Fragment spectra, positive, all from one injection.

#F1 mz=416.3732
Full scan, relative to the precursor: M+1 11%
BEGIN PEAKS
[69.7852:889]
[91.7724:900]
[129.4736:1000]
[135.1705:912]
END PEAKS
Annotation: Tentative composition C24H50NO4+. This scan alone may not settle the call. Some main peaks are unassigned, so the spectrum may be mixed. It comes off at 18.1 min. Collision energy 50.

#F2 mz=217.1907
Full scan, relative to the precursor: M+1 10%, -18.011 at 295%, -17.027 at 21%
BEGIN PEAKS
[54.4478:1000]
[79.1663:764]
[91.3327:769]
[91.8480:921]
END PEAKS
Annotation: Composition C11H25N2O2+; not identified further. This ion alone may not settle the call. Some main peaks are unassigned, so the spectrum may be mixed. It comes off at 18.9 min. Collision energy 50.

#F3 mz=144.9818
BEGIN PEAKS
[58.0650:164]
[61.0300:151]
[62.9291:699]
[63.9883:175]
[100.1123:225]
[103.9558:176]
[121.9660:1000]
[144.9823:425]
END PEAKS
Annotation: Reads as inorganic or metal-containing ion. This scan alone may not settle the call. It comes off at 19.8 min. Collision energy 50.

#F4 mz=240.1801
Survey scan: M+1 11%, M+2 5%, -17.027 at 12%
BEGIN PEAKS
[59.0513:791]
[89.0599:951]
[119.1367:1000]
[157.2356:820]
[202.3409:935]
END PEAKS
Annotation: Tentative composition C10H26NO5+. Some main peaks are unassigned, so the spectrum may be mixed. It comes off at 19.9 min. Collision energy 50.

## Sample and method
Sample origin: Homo sapiens (uninfected)
MS platform: Thermo Orbitrap Exploris 240
Material: red blood cells
Health: uninfected
Time: 8 h
Dose: 41 µM
Sample: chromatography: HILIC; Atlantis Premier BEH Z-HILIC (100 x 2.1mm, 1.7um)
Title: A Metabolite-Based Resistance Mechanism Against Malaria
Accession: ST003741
